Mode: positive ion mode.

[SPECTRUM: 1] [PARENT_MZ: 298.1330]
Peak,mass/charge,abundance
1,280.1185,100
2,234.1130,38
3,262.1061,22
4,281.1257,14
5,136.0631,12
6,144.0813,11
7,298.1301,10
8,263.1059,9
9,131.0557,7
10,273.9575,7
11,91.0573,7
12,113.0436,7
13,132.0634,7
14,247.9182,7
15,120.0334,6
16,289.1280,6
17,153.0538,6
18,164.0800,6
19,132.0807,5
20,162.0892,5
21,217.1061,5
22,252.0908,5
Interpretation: Fragments with one fitting formula: 144.0813 C10H10N+, 132.0807 C9H10N+. It comes off at 52 s.

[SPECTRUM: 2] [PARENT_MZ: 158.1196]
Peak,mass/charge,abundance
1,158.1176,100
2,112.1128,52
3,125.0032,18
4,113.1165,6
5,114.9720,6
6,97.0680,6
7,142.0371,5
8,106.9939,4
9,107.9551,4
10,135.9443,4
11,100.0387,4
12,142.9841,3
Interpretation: Mass differences fit CH2O2 to 112.1128. It comes off at 55 s.

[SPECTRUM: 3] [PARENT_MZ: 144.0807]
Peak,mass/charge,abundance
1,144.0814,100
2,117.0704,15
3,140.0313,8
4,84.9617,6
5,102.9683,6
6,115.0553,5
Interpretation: Composition C10H10N+; not identified further. It comes off at 111 s.

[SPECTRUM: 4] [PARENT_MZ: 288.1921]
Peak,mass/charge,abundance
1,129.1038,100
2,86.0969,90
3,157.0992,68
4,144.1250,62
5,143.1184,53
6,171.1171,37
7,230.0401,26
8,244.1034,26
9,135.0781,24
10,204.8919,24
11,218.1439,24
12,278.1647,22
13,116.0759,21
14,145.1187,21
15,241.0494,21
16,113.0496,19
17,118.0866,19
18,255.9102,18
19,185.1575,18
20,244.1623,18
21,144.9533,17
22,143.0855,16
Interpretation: Composition C13H26N3O4+; not identified further. This scan alone may not settle the call. Much of the strong signal is not assigned to this ion. It comes off at 134 s.

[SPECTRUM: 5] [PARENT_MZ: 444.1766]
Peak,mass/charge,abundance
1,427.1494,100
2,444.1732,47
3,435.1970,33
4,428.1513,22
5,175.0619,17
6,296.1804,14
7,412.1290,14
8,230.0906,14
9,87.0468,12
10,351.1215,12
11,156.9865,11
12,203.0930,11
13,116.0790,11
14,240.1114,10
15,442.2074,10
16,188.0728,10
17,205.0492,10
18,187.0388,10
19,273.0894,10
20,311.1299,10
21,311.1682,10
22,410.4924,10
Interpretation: Best ion formula, uncertain: C22H26N3O7+. Estimated probability 0.55. It comes off at 170 s.

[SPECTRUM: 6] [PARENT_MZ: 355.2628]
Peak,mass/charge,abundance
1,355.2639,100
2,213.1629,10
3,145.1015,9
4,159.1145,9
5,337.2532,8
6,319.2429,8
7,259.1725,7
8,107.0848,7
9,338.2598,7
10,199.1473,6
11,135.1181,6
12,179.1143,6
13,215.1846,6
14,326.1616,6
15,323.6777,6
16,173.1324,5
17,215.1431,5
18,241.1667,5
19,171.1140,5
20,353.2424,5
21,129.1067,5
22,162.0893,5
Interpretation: Composition C24H35O2+; not identified further. It comes off at 225 s.

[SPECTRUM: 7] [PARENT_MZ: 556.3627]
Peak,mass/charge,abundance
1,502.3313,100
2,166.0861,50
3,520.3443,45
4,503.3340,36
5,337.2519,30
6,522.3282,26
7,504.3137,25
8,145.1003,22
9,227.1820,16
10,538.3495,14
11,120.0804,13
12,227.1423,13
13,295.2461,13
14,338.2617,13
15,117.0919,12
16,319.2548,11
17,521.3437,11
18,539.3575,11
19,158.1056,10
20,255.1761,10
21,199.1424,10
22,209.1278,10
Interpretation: Likely Phe-CA, CC(CCC(=O)NC(Cc1ccccc1)C(=O)O)C1CCC2C3C(O)CC4CC(O)CCC4(C)C3CC(O)C12C or a close isomer (C33H49NO6, [M+H]+). Likely class: Steroids and steroid derivatives. Estimated probability 0.74. It comes off at 265 s.
Possible structures for C33H49NO6 [M+H]+ (probability): Phe-CA, CC(CCC(=O)NC(Cc1ccccc1)C(=O)O)C1CCC2C3C(O)CC4CC(O)CCC4(C)C3CC(O)C12C (0.34) | COC(=O)C(NC(=O)CCC(C)C1CCC2C3C(O)CC4CC(O)CCC4(C)C3CC(O)C12C)c1ccccc1 (0.22) | CCOC(=O)c1ccc(NC(=O)CCC(C)C2CCC3C4C(O)CC5CC(O)CCC5(C)C4CC(O)C23C)cc1 (0.06) | CCOC(=O)c1cccc(NC(=O)CCC(C)C2CCC3C4C(O)CC5CC(O)CCC5(C)C4CC(O)C23C)c1 (0.05) | something else (0.33)

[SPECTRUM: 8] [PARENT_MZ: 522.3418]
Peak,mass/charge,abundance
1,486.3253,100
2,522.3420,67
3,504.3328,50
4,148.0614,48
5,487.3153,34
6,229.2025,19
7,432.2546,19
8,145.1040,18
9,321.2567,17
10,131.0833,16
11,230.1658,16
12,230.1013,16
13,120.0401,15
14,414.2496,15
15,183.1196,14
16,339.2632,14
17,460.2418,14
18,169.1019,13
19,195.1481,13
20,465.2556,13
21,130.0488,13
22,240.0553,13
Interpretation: Assigned ions: 504.3328 C29H46NO6+, 414.2496 C21H36NO7+, 230.1013 C10H16NO5+. Composition C29H48NO7+; not identified further. It comes off at 282 s.

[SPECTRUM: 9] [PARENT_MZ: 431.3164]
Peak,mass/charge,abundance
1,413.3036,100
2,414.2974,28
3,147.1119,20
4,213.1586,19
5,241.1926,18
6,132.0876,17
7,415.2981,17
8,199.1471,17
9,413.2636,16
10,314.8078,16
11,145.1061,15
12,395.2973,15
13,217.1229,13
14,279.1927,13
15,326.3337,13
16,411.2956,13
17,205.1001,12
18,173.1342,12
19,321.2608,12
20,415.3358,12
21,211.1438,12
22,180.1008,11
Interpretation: Composition C27H43O4+; not identified further. It comes off at 283 s.

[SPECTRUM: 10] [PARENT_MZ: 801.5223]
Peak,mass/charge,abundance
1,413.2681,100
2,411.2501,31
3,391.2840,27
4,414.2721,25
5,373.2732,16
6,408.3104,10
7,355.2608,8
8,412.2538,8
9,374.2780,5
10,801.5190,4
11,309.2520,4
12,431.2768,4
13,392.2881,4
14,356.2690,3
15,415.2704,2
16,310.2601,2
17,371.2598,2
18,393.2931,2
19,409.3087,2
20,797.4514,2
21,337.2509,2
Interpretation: Best ion formula, uncertain: C48H72NaO8+. The selected precursor is its M+2 isotope peak. Estimated probability 0.85. It comes off at 306 s.

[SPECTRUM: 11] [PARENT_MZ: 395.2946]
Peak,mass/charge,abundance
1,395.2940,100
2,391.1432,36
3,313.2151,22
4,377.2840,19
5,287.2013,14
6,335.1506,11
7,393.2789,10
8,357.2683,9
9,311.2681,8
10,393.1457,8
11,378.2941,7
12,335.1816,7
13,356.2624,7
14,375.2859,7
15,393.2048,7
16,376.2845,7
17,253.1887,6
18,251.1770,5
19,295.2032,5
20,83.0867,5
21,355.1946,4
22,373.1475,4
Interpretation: Peaks explained: 377.2840 C27H37O+, 313.2151 C21H29O2+, 287.2013 C19H27O2+. Best ion formula, uncertain: C27H39O2+. It comes off at 309 s.

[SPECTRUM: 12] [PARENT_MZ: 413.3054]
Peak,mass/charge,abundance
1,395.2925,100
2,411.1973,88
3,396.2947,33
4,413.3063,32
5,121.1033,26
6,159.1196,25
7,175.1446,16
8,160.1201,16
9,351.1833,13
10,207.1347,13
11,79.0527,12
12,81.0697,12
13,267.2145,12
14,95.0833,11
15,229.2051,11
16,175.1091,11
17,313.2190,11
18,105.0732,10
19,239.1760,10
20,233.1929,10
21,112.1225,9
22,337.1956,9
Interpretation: Composition C27H41O3+; not identified further. Much of the strong signal is not assigned to this ion. It comes off at 318 s.

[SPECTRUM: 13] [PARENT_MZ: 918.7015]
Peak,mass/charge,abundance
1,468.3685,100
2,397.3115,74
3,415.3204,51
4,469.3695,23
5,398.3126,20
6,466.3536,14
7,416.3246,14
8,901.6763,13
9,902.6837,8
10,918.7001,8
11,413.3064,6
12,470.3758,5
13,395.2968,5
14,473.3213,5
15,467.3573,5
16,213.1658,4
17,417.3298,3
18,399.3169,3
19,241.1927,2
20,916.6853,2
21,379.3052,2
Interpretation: Tentatively trihydroxycholestanoic acid, CC(CCCC(C)C1CCC2C3C(O)CC4CC(O)CCC4(C)C3CC(O)C12C)C(=O)O or a related isomer (C27H46O5, [2M+NH4]+). Likely class: Steroids and steroid derivatives. Another ion of the same compound would help confirm this. Estimated probability 0.53. It comes off at 327 s.

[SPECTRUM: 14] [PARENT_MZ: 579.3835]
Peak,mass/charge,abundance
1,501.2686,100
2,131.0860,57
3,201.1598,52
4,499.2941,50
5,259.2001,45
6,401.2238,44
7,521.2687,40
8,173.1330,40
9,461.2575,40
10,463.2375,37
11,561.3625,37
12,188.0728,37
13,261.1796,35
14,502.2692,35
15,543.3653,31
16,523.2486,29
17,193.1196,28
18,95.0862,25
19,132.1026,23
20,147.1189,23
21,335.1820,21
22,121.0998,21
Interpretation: Fragments with one fitting formula: 131.0860 C10H11+. It comes off at 331 s.

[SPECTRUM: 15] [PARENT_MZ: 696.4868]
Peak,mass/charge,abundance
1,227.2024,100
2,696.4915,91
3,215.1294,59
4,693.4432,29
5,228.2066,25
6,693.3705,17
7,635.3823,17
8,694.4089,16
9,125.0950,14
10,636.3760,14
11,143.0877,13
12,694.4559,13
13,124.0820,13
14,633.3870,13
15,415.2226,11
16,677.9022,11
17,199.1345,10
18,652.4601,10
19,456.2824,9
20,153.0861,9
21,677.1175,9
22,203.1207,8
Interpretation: Best ion formula, uncertain: C35H70NO12+. This scan alone may not settle the call. It comes off at 420 s.

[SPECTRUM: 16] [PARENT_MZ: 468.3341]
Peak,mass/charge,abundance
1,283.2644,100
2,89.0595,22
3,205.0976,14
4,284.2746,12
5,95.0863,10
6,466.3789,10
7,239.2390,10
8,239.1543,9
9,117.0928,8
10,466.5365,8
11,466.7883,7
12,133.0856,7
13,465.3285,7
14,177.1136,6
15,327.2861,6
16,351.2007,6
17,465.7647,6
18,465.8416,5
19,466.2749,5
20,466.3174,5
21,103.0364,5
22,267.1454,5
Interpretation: Fragments with one fitting formula: 89.0595 C4H9O2+. It comes off at 443 s.

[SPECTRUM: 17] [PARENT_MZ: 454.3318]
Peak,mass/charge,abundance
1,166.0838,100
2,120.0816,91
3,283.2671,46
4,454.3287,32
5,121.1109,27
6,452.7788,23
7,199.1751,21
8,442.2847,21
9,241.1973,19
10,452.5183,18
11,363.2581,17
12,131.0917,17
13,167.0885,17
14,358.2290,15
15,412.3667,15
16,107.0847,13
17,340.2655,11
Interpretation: Composition C29H44NO3+; not identified further. Much of the strong signal is not assigned to this ion. It comes off at 446 s.

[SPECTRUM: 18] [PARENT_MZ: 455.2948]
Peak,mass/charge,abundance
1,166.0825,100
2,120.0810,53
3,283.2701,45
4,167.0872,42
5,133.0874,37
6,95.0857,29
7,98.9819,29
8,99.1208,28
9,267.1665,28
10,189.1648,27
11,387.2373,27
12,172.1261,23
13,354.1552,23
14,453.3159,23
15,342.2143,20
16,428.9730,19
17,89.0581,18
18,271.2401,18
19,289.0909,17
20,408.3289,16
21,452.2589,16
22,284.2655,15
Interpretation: Fragments with one fitting formula: 120.0810 C8H10N+, 95.0857 C7H11+. It comes off at 447 s.

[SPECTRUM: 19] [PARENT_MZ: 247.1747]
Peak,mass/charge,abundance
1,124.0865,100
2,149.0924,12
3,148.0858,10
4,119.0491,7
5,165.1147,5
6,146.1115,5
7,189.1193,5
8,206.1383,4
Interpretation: No annotation. It comes off at 465 s.

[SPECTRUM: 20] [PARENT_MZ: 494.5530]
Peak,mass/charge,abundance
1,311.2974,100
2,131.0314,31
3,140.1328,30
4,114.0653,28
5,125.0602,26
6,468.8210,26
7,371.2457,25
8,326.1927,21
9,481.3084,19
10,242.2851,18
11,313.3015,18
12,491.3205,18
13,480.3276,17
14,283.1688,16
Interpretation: Fragments with one fitting formula: 125.0602 C7H9O2+, 114.0653 C4H8N3O+. It comes off at 487 s.

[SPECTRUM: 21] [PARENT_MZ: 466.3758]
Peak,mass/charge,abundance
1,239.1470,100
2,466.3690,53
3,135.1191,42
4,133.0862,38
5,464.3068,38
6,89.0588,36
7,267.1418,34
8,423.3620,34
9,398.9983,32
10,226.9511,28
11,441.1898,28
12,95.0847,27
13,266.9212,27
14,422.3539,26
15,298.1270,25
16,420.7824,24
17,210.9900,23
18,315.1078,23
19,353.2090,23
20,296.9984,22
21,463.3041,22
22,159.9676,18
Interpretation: Fragments with one fitting formula: 95.0847 C7H11+, 89.0588 C4H9O2+. It comes off at 605 s.

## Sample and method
Organism: Homo sapiens
Acquired on: maXis
Study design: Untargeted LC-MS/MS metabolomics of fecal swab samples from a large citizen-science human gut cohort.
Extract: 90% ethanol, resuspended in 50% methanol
Material: feces
Clinical group: unhealthy (not otherwise specified)
Data set: AmericanGut3K dataset
Tags: Fecal
Accession: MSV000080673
